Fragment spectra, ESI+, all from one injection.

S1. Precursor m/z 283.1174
217.0855 = 9999 C13H13O3+ loss of CH6O3
151.0388 = 4038 C8H7O3+
223.0753 = 2037
159.0436 = 1660
229.0859 = 1649 C14H13O3+ loss of 3 H2O
173.0593 = 1444 C11H9O2+
145.0648 = 1267 C10H9O+
97.0282 = 1243 C5H5O2+
149.0232 = 1207 C8H5O3+
195.0804 = 1069
189.0547 = 1056 C11H9O3+ loss of C3H10O3
205.0859 = 999 C12H13O3+ loss of C2H6O3
251.0705 = 909
218.0888 = 610
203.0704 = 604 C12H11O3+ loss of C2H8O3
224.0821 = 583
255.1005 = 567
247.0975 = 529 C14H15O4+ loss of 2 H2O
131.0493 = 520 C9H7O+
147.0437 = 465 C9H7O2+
81.0696 = 413 C6H9+
175.0748 = 407 C11H11O2+
201.0907 = 386
187.0746 = 372
269.0785 = 333
183.0811 = 324
242.8480 = 305
161.0593 = 273
ID: Ion formula probably C14H19O6+. Confidence 0.81. Observed at 508 s.

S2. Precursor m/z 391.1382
149.0231 = 9999 C8H5O3+
137.0595 = 9735 C8H9O2+
153.0543 = 8276 C8H9O3+
151.0387 = 7953 C8H7O3+
191.0701 = 7177 C11H11O3+
203.0698 = 6596 C12H11O3+
293.0804 = 5634 C18H13O4+ loss of C2H10O4
219.0647 = 5395 C12H11O4+
131.0728 = 4904
277.0852 = 4460 C18H13O3+
189.0541 = 4211 C11H9O3+
265.0851 = 3315 C17H13O3+
175.0746 = 3305 C11H11O2+
287.0908 = 2763 C16H15O5+
325.1060 = 2433 C19H17O5+ loss of CH6O3
337.1053 = 2236 C20H17O5+ loss of 3 H2O
231.0647 = 2232 C13H11O4+
177.0544 = 2031 C10H9O3+
313.1058 = 1929 C18H17O5+ loss of C2H6O3
181.0490 = 1670 C9H9O4+
305.0796 = 1648 C19H13O4+ loss of CH10O4
355.1169 = 1551 C20H19O6+ loss of 2 H2O
187.0753 = 1448 C12H11O2+
309.1117 = 1382 C19H17O4+ loss of CH6O4
165.0544 = 1323 C9H9O3+
307.0963 = 1293 C19H15O4+ loss of CH8O4
131.0491 = 1197 C9H7O+
327.1235 = 1167 C19H19O5+ loss of CH2O2 + H2O
ID: Likely formula C20H22O8 ([M+H]+, ion C20H23O8+). Confidence 0.77. Observed at 510 s.

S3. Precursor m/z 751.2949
187.0752 = 9999 C12H11O2+
137.0596 = 7240 C8H9O2+
175.0753 = 5268 C11H11O2+
189.0909 = 4892 C12H13O2+
217.0857 = 1964 C13H13O3+
321.1119 = 1063 C20H17O4+
309.1125 = 961 C19H17O4+
188.0784 = 639
151.0752 = 638 C9H11O2+
157.0656 = 620 C11H9O+
269.0803 = 547 C16H13O4+
291.1011 = 537 C19H15O3+
322.1194 = 531
307.0966 = 504 C19H15O4+
163.0756 = 438 C10H11O2+
203.0700 = 435 C12H11O3+
201.0915 = 422 C13H13O2+
277.0860 = 379
270.0878 = 346
293.1162 = 334
259.0966 = 334
271.0954 = 328
241.0861 = 203
177.0918 = 198
176.0787 = 187
138.0629 = 183
359.1257 = 180
191.0702 = 178
ID: Ion formula probably C40H47O14+. Confidence 0.51. Observed at 510 s.

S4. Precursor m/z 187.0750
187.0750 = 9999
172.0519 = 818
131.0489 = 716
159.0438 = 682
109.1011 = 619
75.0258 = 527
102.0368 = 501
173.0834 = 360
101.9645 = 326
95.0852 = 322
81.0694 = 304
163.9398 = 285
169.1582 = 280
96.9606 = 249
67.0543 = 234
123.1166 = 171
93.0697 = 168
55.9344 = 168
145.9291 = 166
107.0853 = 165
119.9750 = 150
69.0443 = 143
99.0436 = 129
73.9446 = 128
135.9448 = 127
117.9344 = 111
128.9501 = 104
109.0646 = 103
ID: Ion formula probably C12H11O2+. Observed at 512 s.

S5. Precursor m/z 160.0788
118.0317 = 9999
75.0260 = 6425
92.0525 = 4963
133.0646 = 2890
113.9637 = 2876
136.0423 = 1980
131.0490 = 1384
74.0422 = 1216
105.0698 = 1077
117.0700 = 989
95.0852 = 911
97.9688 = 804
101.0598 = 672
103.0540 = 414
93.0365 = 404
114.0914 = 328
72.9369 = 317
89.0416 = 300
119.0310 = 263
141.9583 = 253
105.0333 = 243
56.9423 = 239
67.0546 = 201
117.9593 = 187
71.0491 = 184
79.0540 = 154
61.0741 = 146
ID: Formula candidates: C7H14NOS+, score 0.29. Losses from the precursor: C3H6 to 118.0317. By mass alone: 95.0852 C7H11+. Observed at 515 s.

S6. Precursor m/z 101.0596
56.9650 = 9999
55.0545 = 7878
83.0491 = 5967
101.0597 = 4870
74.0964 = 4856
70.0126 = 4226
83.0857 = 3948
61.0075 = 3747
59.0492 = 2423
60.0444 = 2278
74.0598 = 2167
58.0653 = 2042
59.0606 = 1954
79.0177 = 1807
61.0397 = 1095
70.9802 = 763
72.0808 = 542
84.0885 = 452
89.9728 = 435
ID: Composition C5H9O2+; not identified further. May be an in-source fragment. Observed at 515 s.

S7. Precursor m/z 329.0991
329.0992 = 9999 C18H17O6+ (precursor)
98.9840 = 8485
75.0259 = 7123
137.0595 = 6957 C8H9O2+
243.0264 = 3088 C13H7O5+ loss of C5H10O
165.0544 = 2915 C9H9O3+
175.0753 = 2481 C11H11O2+
187.0756 = 2245 C12H11O2+
149.0234 = 2065 C8H5O3+
91.0541 = 1903 C7H7+
117.0728 = 1413
162.0665 = 1049
297.0752 = 733 C17H13O5+ loss of CH4O
149.0594 = 723 C9H9O2+
151.0387 = 670 C8H7O3+
311.1252 = 589
166.0580 = 526
311.0916 = 504 C18H15O5+ loss of H2O
145.0648 = 454 C10H9O+
138.0631 = 436
286.2220 = 401
93.0366 = 384
283.0976 = 369 C17H15O4+ loss of CH2O2
269.0821 = 367 C16H13O4+ loss of C2H4O2
211.0387 = 360 C13H7O3+
253.7849 = 341
133.0279 = 330
72.9710 = 329
ID: Ion formula probably C18H17O6+. This scan alone may not settle the call. Confidence 0.75. Observed at 517 s.

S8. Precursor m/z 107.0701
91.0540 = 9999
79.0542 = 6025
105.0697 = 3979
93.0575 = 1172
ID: Composition C4H11O3+; not identified further. Much of the strong signal is not assigned to this ion. Observed at 517 s.

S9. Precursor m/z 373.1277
131.0489 = 9999 C9H7O+
307.0956 = 4387 C19H15O4+ loss of CH6O3
293.0802 = 3938 C18H13O4+ loss of C2H8O3
193.0493 = 3086 C10H9O4+
325.1056 = 2081 C19H17O5+ loss of CH4O2
137.0595 = 1623 C8H9O2+
284.1038 = 1395
163.0750 = 1274 C10H11O2+
295.0956 = 1151 C18H15O4+ loss of C2H6O3
265.0852 = 1025 C17H13O3+
277.0853 = 1025 C18H13O3+ loss of C2H8O4
253.0860 = 967 C16H13O3+
103.0540 = 937 C8H7+
151.0388 = 922 C8H7O3+
270.0884 = 818
175.0748 = 782 C11H11O2+
285.1104 = 765 C17H17O4+ loss of C3H4O3
203.0701 = 708 C12H11O3+
355.1163 = 687 C20H19O6+ loss of H2O
169.0494 = 657 C8H9O4+
313.1050 = 606 C18H17O5+ loss of C2H4O2
281.0803 = 594 C17H13O4+ loss of C3H8O3
153.0544 = 587 C8H9O3+
308.1007 = 585
324.0980 = 517
132.0525 = 514
165.0542 = 509 C9H9O3+
294.0858 = 503
ID: Likely formula C20H20O7 ([M+H]+, ion C20H21O7+). Confidence 0.80. Observed at 518 s.
Candidates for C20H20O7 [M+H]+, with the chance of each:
  COc1cc(C2OC(=O)C3C(c4ccc(O)c(OC)c4)OCC23)ccc1O: 0.20
  COc1cc(C2OCC3C(c4ccc5c(c4)OCO5)OCC23O)ccc1O: 0.12
  other: 0.68

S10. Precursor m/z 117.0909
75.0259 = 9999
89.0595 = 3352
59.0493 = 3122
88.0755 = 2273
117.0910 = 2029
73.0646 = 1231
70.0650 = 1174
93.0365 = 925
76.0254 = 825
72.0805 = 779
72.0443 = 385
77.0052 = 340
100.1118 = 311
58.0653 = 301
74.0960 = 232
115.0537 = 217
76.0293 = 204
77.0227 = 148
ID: Losses from the precursor: C2H4 to 89.0595. By mass alone: 89.0595 C4H9O2+, 88.0755 C4H10NO+, 72.0805 C4H10N+, 70.0650 C4H8N+, 59.0493 C3H7O+. Commonly read as 89.0595 (polyethylene glycol unit), though other structures fit. Observed at 520 s.

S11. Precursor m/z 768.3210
137.0595 = 9999 C8H9O2+
187.0751 = 3737 C12H11O2+
131.0490 = 3071 C9H7O+
151.0388 = 2010 C8H7O3+
189.0906 = 1354 C12H13O2+
321.1114 = 1283 C20H17O4+
175.0752 = 1256 C11H11O2+
309.1108 = 1025 C19H17O4+
163.0750 = 1003 C10H11O2+
359.1266 = 889 C23H19O4+
151.0751 = 820 C9H11O2+
269.0808 = 736 C16H13O4+
217.0854 = 677 C13H13O3+
322.1192 = 593
307.0959 = 558 C19H15O4+
291.1022 = 540 C19H15O3+
381.1341 = 502 C22H21O6+
389.1370 = 494 C24H21O5+
495.1804 = 438
310.1175 = 406
277.0852 = 379
351.1213 = 371
271.0962 = 353
323.1265 = 336
103.0539 = 334
241.0856 = 328
270.0880 = 325
293.1170 = 321
ID: Ion formula probably C40H50NO14+. Confidence 0.57. Observed at 520 s.

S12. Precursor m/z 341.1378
137.0597 = 9999 C8H9O2+
187.0753 = 3825 C12H11O2+
291.1012 = 3784 C19H15O3+ loss of CH6O2
203.0338 = 2452 C11H7O4+
189.0907 = 2450 C12H13O2+
217.0857 = 2134 C13H13O3+
263.1065 = 1994 C18H15O2+ loss of C2H6O3
323.1274 = 1719 C20H19O4+ loss of H2O
279.1013 = 1629 C18H15O3+ loss of C2H6O2
296.1038 = 1106
173.0231 = 914
199.0751 = 897 C13H11O2+
311.1272 = 809 C19H19O4+ loss of CH2O
231.0804 = 786 C17H11O+
292.1057 = 784
255.0652 = 699 C15H11O4+ loss of C5H10O
227.0699 = 658 C14H11O3+
276.0779 = 590
231.0290 = 576 C12H7O5+
247.0750 = 565 C17H11O2+ loss of C3H10O3
175.0749 = 565 C11H11O2+
259.0746 = 541 C18H11O2+ loss of C2H10O3
138.0630 = 541
83.0490 = 539 C5H7O+
308.1046 = 533
251.1077 = 503 C17H15O2+ loss of C3H6O3
204.0372 = 497
151.0753 = 463 C9H11O2+
ID: Likely pinoresinol, COc1cc(C2OCC3C(c4ccc(O)c(OC)c4)OCC23)ccc1O (C20H22O6, [M+H-H2O]+). Confidence 0.70. Observed at 521 s.
Candidates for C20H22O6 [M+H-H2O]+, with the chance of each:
  pinoresinol, COc1cc(C2OCC3C(c4ccc(O)c(OC)c4)OCC23)ccc1O: 0.70
  COc1cc(C2c3cc(O)c(OC)cc3CC3C(O)OCC23)ccc1O: 0.08
  COc1cc(C2c3cc(O)c(OC)cc3C(O)C3COCC23)ccc1O: 0.07
  other: 0.15

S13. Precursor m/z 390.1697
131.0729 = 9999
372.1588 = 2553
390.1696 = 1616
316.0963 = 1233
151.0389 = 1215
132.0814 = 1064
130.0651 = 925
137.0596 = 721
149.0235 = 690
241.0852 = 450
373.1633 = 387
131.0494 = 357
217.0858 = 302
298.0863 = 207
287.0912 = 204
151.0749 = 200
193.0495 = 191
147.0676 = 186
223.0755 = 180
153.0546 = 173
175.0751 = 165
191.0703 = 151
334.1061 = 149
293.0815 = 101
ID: Formula candidates: C24H24NO4+, score 0.78; C16H28N3O6S+, score 0.15. Top candidate: [M+H]+ of C24H23NO4. If C24H24NO4+: fragments: 372.1588 C24H22NO3+, 316.0963 C20H14NO3+, 241.0852 C15H13O3+, 151.0389 C8H7O3+, 149.0235 C8H5O3+, 137.0596 C8H9O2+, 132.0814 C9H10N+, 130.0651 C9H8N+. Losses from the precursor: H2O to 372.1588. Observed at 522 s.

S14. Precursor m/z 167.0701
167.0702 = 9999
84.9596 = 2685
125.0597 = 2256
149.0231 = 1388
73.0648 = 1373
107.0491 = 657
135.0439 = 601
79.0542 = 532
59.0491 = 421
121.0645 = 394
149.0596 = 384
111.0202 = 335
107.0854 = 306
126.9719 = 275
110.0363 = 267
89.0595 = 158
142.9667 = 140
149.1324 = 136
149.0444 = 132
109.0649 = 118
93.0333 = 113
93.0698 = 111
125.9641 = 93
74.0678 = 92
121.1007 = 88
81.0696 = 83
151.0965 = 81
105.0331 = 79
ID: Likely formula C9H10O3 ([M+H]+, ion C9H11O3+). Observed at 523 s.

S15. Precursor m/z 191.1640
59.0494 = 9999 C3H7O+
57.0702 = 1603 C4H9+
163.0387 = 1520
149.0235 = 1317
73.0647 = 1090 C4H9O+
105.9629 = 1070
101.0594 = 908 C5H9O2+ loss of C5H14O
148.0100 = 614
149.9522 = 494
150.0265 = 473
163.0751 = 211
119.0492 = 209
145.1014 = 151
176.0487 = 149
131.0496 = 143
133.1013 = 143
60.0526 = 140
174.0542 = 135
57.9789 = 102
ID: Likely formula C10H22O3 ([M+H]+, ion C10H23O3+). Likely class: Organooxygen compounds. Confidence 0.90. Observed at 525 s.
Candidates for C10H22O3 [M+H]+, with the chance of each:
  1-(1-butoxypropan-2-yloxy)propan-2-ol, CCCCOCC(C)OCC(C)O: 0.20
  2-(2-butoxypropoxy)propan-1-ol, CCCCOC(C)COC(C)CO: 0.04
  other: 0.76

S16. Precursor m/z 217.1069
155.0701 = 9999 C8H11O3+ loss of C2H6O2
173.0806 = 8300 C8H13O4+ loss of C2H4O
217.1061 = 5805 C10H17O5+ (precursor)
111.0439 = 4653 C6H7O2+
187.0750 = 3054
83.0490 = 2169 C5H7O+
189.0911 = 1883
69.0699 = 1335 C5H9+
199.0960 = 1041 C10H15O4+ loss of H2O
101.0595 = 928 C5H9O2+
129.0693 = 790
174.0670 = 690
111.1164 = 631 C8H15+
174.0830 = 494
156.0735 = 471
55.0543 = 265
127.0750 = 233
157.0646 = 221
89.0596 = 208
188.0786 = 190
112.0465 = 187
85.0644 = 183
89.0233 = 156
129.0543 = 154
147.9413 = 153
81.0693 = 145
111.0797 = 137
143.0491 = 135
ID: Tentatively Lactone G (AA-DEG), O=C1CCCCC(=O)OCCOCCO1 (C10H16O5, [M+H]+). Confidence 0.60. Observed at 525 s.
Candidates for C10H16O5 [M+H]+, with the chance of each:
  Lactone G (AA-DEG), O=C1CCCCC(=O)OCCOCCO1: 0.60
  other: 0.40

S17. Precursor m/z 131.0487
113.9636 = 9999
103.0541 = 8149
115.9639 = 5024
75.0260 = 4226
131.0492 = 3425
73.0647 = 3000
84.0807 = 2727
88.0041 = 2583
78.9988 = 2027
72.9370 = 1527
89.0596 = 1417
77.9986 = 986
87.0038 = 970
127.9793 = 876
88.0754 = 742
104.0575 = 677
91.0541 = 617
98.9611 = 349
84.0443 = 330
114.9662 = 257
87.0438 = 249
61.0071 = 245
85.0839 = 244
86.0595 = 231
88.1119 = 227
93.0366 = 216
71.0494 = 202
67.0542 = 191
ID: Losses from the precursor: CO to 103.0541. By mass alone: 103.0541 C8H7+, 91.0541 C7H7+, 84.0807 C5H10N+. Commonly read as 84.0807 (lysine or pipecolate immonium), though other structures fit. Observed at 526 s.

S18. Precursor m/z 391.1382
131.0728 = 9999
149.0231 = 8315 C8H5O3+
137.0596 = 7612 C8H9O2+
325.1063 = 5122 C19H17O5+ loss of CH6O3
151.0387 = 5087 C8H7O3+
139.0388 = 4602 C7H7O3+
189.0543 = 4314 C11H9O3+
187.0749 = 2976 C12H11O2+
372.1579 = 2451
175.0751 = 2448 C11H11O2+
191.0698 = 2112 C11H11O3+
203.0690 = 2012 C12H11O3+
313.1061 = 2003 C18H17O5+ loss of C2H6O3
153.0545 = 1897 C8H9O3+
233.0804 = 1759 C13H13O4+
293.0806 = 1684 C18H13O4+ loss of C2H10O4
316.0954 = 1451
219.0646 = 1440 C12H11O4+
287.0912 = 1384 C16H15O5+
132.0775 = 1213
337.1061 = 1131 C20H17O5+ loss of 3 H2O
373.1619 = 1001
130.0647 = 998
265.0856 = 838 C17H13O3+
131.0488 = 812 C9H7O+
355.1154 = 804 C20H19O6+ loss of 2 H2O
327.1230 = 759 C19H19O5+ loss of CH2O2 + H2O
177.0544 = 749 C10H9O3+
ID: Ion formula probably C20H23O8+. Confidence 0.59. Observed at 527 s.
Candidates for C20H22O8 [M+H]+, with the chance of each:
  Prinsepiol, COc1cc(C2OCC3(O)C(c4ccc(O)c(OC)c4)OCC23O)ccc1O: 0.14
  other: 0.86

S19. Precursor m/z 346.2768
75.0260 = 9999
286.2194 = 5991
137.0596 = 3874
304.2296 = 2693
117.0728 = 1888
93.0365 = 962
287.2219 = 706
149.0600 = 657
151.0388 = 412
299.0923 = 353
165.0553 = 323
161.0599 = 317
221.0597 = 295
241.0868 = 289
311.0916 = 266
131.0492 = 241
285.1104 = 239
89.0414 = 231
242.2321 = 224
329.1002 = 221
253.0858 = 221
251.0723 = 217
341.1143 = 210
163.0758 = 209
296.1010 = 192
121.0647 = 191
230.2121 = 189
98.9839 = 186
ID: Formula candidates: C19H40NO2S+, score 0.32. Losses from the precursor: C3H6 to 304.2296. Observed at 527 s.

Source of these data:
Listed for the study as a whole: Bacteria, Fungi
MS platform: Q Exactive Plus
Preparation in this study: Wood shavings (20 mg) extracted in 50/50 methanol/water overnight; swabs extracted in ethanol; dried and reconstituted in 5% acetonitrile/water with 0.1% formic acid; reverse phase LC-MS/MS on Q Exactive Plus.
Sample metadata: extract: 50% methanol soak; method: reverse phase LC-MS/MS, Q Exactive Plus; material: wood shavings extract
Study: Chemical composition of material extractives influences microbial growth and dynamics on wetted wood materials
